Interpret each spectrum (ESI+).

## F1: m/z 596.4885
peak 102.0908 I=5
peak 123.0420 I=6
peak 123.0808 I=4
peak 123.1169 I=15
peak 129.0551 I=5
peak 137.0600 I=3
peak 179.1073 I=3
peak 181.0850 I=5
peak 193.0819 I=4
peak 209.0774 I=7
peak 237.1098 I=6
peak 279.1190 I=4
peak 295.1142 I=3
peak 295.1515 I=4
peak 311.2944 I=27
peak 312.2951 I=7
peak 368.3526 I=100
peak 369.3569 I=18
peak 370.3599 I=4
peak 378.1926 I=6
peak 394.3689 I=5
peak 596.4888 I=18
The ion is C35H66NO6+. This scan alone may not settle the call. (p = 0.91). RT = 361 s.
Assigned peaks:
- 596.4888 precursor
- 394.3689 C25H48NO2+
- 368.3526 C23H46NO2+
- 311.2944 C20H39O2+
- 129.0551 C6H9O3+
- 123.1169 C9H15+
- 102.0908 C5H12NO+

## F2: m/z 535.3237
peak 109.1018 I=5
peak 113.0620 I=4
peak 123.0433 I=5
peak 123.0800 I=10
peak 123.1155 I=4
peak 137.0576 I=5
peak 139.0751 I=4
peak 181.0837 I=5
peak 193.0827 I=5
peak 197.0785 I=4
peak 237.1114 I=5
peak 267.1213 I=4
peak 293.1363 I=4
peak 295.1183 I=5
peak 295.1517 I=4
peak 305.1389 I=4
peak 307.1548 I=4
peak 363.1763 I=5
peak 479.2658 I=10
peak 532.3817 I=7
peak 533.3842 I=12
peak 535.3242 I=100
Ion C28H48NaO8+, likely [M+Na]+ of C28H48O8; structure open. Another ion of the same compound would help confirm this. (p = 0.76). RT = 387 s.
Assigned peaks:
- 535.3242 precursor
- 479.2658 C24H40NaO8+ loss of C4H8
- 363.1763 C18H28NaO6+
- 307.1548 C17H23O5+
- 295.1517 C14H24NaO5+
- 295.1183 C15H19O6+
- 293.1363 C14H22NaO5+
- 197.0785 C8H14NaO4+
- 193.0827 C9H14NaO3+
- 139.0751 C8H11O2+
- 109.1018 C8H13+

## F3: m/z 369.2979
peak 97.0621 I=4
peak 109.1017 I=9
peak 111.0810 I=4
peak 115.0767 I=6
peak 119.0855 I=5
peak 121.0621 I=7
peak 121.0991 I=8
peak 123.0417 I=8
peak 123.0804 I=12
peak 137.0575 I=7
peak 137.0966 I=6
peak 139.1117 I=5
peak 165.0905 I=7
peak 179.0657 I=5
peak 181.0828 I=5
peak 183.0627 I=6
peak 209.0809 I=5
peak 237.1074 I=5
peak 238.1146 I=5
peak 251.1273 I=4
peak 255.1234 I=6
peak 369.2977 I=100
Low-mass fragments fit 119.0855 C9H11+, 115.0767 C6H11O2+, 109.1017 C8H13+. RT = 364 s

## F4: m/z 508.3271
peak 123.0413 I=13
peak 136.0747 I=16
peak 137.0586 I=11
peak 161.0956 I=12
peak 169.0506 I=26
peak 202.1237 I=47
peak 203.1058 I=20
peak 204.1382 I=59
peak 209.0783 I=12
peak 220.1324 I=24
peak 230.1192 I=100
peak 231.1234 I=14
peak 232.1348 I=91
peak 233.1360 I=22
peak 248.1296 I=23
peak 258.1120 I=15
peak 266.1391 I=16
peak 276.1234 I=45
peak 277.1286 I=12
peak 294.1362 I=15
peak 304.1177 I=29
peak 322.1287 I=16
Ion formula probably C28H46NO7+. (p = 0.60). RT = 378 s.
Assigned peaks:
- 322.1287 C16H20NO6+
- 294.1362 C15H20NO5+
- 276.1234 C15H18NO4+
- 266.1391 C14H20NO4+
- 258.1120 C15H16NO3+
- 248.1296 C14H18NO3+
- 232.1348 C14H18NO2+
- 230.1192 C14H16NO2+
- 220.1324 C13H18NO2+
- 204.1382 C13H18NO+
- 203.1058 C13H15O2+
- 202.1237 C13H16NO+
- 169.0506 C8H9O4+
- 161.0956 C11H13O+
- 136.0747 C8H10NO+

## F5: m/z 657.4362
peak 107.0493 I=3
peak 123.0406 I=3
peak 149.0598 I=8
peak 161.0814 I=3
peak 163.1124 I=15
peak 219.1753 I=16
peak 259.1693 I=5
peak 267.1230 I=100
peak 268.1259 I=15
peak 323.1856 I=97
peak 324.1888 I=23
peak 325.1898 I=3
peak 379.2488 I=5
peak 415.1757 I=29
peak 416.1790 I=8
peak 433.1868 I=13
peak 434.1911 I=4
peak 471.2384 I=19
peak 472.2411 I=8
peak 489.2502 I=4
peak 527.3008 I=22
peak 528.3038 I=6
[M+H]+ of C39H60O8; best candidate, uncertain: CC(C)(C)c1cc(CCC(=O)OCC(CO)(CO)COC(=O)CCc2cc(C(C)(C)C)c(O)c(C(C)(C)C)c2)cc(C(C)(C)C)c1O. Likely class: Benzene and substituted derivatives. (p = 0.65). RT = 362 s.
Possible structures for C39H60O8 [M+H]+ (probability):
- CC(C)(C)c1cc(CCC(=O)OCC(CO)(CO)COC(=O)CCc2cc(C(C)(C)C)c(O)c(C(C)(C)C)c2)cc(C(C)(C)C)c1O 0.65
- CC(C)(C)c1cc(CCC(=O)OCC(C)(COC(=O)CCc2cc(C(C)(C)C)c(O)c(C(C)(C)C)c2)C(O)O)cc(C(C)(C)C)c1O 0.07
- other 0.28
Assigned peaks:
- 527.3008 C31H43O7+
- 489.2502 C27H37O8+
- 471.2384 C27H35O7+
- 433.1868 C23H29O8+
- 415.1757 C23H27O7+
- 379.2488 C22H35O5+
- 323.1856 C18H27O5+
- 267.1230 C14H19O5+
- 259.1693 C17H23O2+
- 219.1753 C15H23O+
- 163.1124 C11H15O+
- 149.0598 C9H9O2+

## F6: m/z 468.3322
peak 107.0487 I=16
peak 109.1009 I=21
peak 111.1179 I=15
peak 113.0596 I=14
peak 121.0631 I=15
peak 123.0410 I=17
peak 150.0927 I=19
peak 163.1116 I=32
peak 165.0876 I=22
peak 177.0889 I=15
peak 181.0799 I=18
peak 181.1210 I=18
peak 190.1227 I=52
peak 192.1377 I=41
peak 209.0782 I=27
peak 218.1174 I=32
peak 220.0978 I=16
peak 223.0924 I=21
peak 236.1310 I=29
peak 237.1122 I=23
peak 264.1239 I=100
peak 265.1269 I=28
Low-mass fragments fit 150.0927 C9H12NO+, 111.1179 C8H15+, 109.1009 C8H13+. RT = 361 s

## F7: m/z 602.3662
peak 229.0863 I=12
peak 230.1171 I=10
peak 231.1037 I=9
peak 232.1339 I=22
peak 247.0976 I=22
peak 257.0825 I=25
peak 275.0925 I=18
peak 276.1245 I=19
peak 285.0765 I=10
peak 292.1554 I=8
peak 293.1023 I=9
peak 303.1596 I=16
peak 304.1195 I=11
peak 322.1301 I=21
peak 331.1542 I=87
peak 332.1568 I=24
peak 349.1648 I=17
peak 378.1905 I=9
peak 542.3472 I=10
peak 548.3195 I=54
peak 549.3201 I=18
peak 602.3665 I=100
Tentative formulas, best first: C34H52NO8+ (score 0.15, explains 94%); C32H53NNaO8+ (score 0.08, explains 94%). Neutral losses: C2H4O2 to 542.3472. RT = 377 s

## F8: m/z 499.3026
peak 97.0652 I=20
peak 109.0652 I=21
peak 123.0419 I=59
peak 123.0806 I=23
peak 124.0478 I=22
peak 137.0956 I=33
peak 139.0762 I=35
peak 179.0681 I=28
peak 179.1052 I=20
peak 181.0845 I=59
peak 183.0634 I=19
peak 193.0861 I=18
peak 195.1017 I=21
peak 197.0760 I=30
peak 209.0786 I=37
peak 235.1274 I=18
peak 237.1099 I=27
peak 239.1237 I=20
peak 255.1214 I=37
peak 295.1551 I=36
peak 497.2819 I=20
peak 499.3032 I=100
Ion C28H44NaO6+, likely [M+Na]+ of C28H44O6; structure open. Another ion of the same compound would help confirm this. (p = 0.82). RT = 384 s.
Assigned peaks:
- 499.3032 precursor
- 295.1551 C16H23O5+
- 193.0861 C11H13O3+
- 183.0634 C7H12NaO4+
- 179.1052 C9H16NaO2+
- 179.0681 C8H12NaO3+
- 139.0762 C8H11O2+
- 137.0956 C9H13O+
- 109.0652 C7H9O+
- 97.0652 C6H9O+

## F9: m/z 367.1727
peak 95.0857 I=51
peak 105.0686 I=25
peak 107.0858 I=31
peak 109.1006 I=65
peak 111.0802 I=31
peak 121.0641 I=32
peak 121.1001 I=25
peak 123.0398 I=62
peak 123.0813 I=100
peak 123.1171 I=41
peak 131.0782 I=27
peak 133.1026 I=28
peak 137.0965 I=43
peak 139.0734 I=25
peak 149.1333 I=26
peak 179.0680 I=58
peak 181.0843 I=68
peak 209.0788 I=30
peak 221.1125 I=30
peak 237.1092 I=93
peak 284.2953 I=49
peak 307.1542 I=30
Ion formula probably C19H27O7+. This scan alone may not settle the call. RT = 375 s

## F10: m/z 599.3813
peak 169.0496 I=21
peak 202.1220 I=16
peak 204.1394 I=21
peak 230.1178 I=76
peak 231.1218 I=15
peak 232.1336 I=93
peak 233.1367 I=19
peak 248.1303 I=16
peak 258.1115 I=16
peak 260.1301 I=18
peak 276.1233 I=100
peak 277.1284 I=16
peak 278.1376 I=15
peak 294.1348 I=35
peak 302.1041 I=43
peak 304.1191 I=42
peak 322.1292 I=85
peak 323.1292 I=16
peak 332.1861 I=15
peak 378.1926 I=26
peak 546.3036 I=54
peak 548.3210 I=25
No confident match or formula. RT = 379 s

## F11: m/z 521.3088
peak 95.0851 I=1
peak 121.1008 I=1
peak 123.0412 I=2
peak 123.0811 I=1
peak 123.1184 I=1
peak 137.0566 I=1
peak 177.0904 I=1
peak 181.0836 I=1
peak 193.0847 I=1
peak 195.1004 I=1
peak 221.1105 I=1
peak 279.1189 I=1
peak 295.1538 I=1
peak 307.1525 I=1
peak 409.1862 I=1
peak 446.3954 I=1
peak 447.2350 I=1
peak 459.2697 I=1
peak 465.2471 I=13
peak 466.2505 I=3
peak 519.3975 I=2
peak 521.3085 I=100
Ion C27H46NaO8+, likely [M+Na]+ of C27H46O8; structure open. This scan alone may not settle the call. (p = 0.80). RT = 380 s.
Assigned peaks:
- 521.3085 precursor
- 465.2471 C23H38NaO8+ loss of C4H8
- 459.2697 C25H40NaO6+ loss of C2H6O2
- 447.2350 C23H36NaO7+ loss of C4H10O
- 409.1862 C19H30NaO8+
- 177.0904 C11H13O2+
- 121.1008 C9H13+
- 95.0851 C7H11+

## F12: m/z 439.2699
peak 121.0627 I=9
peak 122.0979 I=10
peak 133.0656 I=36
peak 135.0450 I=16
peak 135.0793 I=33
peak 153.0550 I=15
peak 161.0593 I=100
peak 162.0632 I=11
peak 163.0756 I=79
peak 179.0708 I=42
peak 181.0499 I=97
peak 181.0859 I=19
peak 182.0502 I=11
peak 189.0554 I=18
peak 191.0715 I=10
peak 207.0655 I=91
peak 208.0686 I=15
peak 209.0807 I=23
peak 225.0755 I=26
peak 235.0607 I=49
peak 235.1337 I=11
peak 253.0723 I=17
Ion C24H39O7+, likely [M+H]+ of C24H38O7; structure open. This scan alone may not settle the call. (p = 0.71). RT = 384 s.
Assigned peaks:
- 253.0723 C12H13O6+
- 235.1337 C14H19O3+
- 235.0607 C12H11O5+
- 225.0755 C11H13O5+
- 207.0655 C11H11O4+
- 191.0715 C11H11O3+
- 189.0554 C11H9O3+
- 181.0499 C9H9O4+
- 179.0708 C10H11O3+
- 163.0756 C10H11O2+
- 161.0593 C10H9O2+
- 153.0550 C8H9O3+
- 135.0450 C8H7O2+
- 133.0656 C9H9O+

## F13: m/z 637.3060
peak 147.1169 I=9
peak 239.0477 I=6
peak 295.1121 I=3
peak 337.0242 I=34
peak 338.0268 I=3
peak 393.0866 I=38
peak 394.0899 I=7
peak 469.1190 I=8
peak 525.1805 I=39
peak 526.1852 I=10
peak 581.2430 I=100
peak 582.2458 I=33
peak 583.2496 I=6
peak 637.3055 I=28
Ion formula probably C33H51O8P2+. (p = 0.58). RT = 366 s.
Possible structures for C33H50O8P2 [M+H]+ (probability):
- CC(C)(C)c1ccc(OP2(=O)OCC3(CO2)COP(=O)(Oc2ccc(C(C)(C)C)cc2C(C)(C)C)OC3)c(C(C)(C)C)c1 0.47
- other 0.53
Assigned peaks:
- 637.3055 precursor
- 581.2430 C29H43O8P2+ loss of C4H8
- 525.1805 C25H35O8P2+
- 469.1190 C21H27O8P2+
- 393.0866 C15H23O8P2+
- 147.1169 C11H15+

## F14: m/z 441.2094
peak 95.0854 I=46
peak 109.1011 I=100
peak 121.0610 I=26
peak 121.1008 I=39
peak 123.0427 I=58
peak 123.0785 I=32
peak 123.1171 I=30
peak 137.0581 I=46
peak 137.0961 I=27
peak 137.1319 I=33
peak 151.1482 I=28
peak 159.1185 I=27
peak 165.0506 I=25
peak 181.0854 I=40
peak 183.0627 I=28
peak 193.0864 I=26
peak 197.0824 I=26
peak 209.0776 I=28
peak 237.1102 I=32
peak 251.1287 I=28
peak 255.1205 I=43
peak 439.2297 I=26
Ion C20H34NaO9+, likely [M+Na]+ of C20H34O9; structure open. This scan alone may not settle the call. (p = 0.77). RT = 371 s.
Assigned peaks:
- 255.1205 C11H20NaO5+
- 251.1287 C14H19O4+
- 197.0824 C10H13O4+
- 193.0864 C11H13O3+
- 183.0627 C7H12NaO4+
- 151.1482 C11H19+
- 137.1319 C10H17+
- 137.0961 C9H13O+
- 123.1171 C9H15+
- 121.1008 C9H13+
- 109.1011 C8H13+
- 95.0854 C7H11+

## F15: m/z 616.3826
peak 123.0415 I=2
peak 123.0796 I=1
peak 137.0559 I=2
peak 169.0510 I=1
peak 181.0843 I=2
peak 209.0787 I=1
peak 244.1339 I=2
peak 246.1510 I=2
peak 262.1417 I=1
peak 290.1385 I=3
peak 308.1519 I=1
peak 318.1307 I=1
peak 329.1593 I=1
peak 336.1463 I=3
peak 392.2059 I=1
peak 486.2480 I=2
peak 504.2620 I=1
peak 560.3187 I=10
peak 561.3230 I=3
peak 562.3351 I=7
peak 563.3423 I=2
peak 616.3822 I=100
Neutral losses: C4H8 to 560.3187. RT = 384 s

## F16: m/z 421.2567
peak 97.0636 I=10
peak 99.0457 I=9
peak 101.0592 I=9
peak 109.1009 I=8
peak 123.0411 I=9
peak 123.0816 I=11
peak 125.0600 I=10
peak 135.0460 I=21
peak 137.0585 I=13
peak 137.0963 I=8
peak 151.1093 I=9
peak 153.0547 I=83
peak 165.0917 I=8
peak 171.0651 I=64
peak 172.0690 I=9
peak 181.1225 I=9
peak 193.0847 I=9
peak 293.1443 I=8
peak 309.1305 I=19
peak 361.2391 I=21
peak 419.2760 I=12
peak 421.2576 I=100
Ion formula probably C22H38NaO6+. (p = 0.66). RT = 367 s.
Assigned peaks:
- 421.2576 precursor
- 361.2391 C22H33O4+ loss of H5NaO2
- 309.1305 C14H22NaO6+
- 181.1225 C11H17O2+
- 171.0651 C8H11O4+
- 165.0917 C10H13O2+
- 153.0547 C8H9O3+
- 151.1093 C8H16NaO+
- 137.0963 C9H13O+
- 125.0600 C7H9O2+
- 109.1009 C8H13+
- 101.0592 C5H9O2+
- 97.0636 C4H10NaO+

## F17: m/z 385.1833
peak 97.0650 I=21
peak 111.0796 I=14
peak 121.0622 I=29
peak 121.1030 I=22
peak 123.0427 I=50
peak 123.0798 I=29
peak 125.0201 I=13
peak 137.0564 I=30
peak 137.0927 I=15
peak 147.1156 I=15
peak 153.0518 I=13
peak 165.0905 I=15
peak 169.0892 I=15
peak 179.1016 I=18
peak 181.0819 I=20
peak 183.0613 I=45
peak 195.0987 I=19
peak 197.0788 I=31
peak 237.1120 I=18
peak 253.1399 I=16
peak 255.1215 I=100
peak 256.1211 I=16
Neutral losses: C5H8O4 to 253.1399. RT = 405 s

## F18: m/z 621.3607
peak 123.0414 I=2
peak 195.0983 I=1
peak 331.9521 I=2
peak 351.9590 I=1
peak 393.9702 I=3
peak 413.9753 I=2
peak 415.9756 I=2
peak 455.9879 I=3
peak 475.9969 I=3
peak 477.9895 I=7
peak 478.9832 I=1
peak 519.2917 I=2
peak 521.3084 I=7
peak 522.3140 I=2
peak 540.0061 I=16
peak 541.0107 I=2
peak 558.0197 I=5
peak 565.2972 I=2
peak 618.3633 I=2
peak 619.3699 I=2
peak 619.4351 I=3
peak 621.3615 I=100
Ion formula probably C34H53O10+. The call may need more than this one scan. RT = 376 s

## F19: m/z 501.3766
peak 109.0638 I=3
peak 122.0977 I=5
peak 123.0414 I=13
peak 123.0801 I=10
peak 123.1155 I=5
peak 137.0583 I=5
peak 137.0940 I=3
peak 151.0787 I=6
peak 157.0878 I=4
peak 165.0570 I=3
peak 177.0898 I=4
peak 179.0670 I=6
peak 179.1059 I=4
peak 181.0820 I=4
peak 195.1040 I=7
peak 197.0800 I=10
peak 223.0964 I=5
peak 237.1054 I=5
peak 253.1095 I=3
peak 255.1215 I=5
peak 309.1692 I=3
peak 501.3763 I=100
Low-mass fragments fit 122.0977 C8H12N+. RT = 363 s

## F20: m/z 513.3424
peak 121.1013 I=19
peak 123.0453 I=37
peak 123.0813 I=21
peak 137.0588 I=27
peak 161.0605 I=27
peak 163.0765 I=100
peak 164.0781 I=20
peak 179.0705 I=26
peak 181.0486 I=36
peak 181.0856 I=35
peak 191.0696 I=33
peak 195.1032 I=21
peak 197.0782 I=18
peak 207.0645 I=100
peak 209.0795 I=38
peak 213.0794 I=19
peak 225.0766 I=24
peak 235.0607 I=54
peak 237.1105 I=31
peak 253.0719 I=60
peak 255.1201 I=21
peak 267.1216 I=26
Ion formula probably C28H49O8+. (p = 0.50). RT = 386 s.
Assigned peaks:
- 267.1216 C14H19O5+
- 253.0719 C12H13O6+
- 235.0607 C12H11O5+
- 225.0766 C11H13O5+
- 207.0645 C11H11O4+
- 191.0696 C11H11O3+
- 181.0486 C9H9O4+
- 179.0705 C10H11O3+
- 163.0765 C10H11O2+
- 161.0605 C10H9O2+
- 121.1013 C9H13+

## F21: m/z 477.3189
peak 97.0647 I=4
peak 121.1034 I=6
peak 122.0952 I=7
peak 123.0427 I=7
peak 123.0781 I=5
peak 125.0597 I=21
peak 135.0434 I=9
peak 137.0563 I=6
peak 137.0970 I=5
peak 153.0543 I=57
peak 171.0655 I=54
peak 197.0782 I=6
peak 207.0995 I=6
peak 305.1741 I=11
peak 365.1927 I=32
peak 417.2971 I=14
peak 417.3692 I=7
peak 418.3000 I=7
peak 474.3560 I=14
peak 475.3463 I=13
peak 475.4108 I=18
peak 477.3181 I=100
Ion C26H46NaO6+, likely [M+Na]+ of C26H46O6; structure open. (p = 0.86). RT = 404 s.
Possible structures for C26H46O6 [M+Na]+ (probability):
- CCCCC(CC)COC(=O)C1CCC(OC(C)=O)CC1C(=O)OCC(CC)CCCC (in silico) 0.06
- CCCCC(CC)COC(=O)C1CC(OC(C)=O)CC(C(=O)OCC(CC)CCCC)C1 (in silico) 0.04
- other 0.90
Assigned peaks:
- 477.3181 precursor
- 417.2971 C24H42NaO4+ loss of C2H4O2
- 365.1927 C18H30NaO6+
- 305.1741 C16H26NaO4+
- 207.0995 C10H16NaO3+
- 197.0782 C8H14NaO4+
- 171.0655 C8H11O4+
- 153.0543 C8H9O3+
- 137.0970 C9H13O+
- 135.0434 C8H7O2+
- 125.0597 C7H9O2+
- 97.0647 C6H9O+

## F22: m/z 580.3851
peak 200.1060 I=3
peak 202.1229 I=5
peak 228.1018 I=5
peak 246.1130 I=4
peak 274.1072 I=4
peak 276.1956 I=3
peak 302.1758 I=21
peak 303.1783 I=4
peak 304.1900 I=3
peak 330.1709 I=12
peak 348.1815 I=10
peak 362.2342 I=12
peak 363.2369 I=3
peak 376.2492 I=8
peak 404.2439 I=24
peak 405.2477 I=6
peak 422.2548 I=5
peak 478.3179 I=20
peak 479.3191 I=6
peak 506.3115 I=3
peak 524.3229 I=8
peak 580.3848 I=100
Tentative formulas, best first: C32H54NO8+ (score 0.62, explains 94%). If C32H54NO8+: fragment formulas: 524.3229 C28H46NO8+, 506.3115 C28H44NO7+, 478.3179 C27H44NO6+, 422.2548 C23H36NO6+, 404.2439 C23H34NO5+, 376.2492 C22H34NO4+, 362.2342 C21H32NO4+, 348.1815 C19H26NO5+, 304.1900 C18H26NO3+, 302.1758 C18H24NO3+, 276.1956 C17H26NO2+, 274.1072 C15H16NO4+, 246.1130 C14H16NO3+, 228.1018 C14H14NO2+, 202.1229 C13H16NO+, 200.1060 C13H14NO+. Neutral losses: C4H8 to 524.3229. RT = 391 s

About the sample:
Instrument: impact HD
Preparation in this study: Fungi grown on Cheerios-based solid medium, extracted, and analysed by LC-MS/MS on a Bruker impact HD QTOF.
This injection: medium: Cheerios-based medium; run type: medium control; material: fungal culture extract
Project: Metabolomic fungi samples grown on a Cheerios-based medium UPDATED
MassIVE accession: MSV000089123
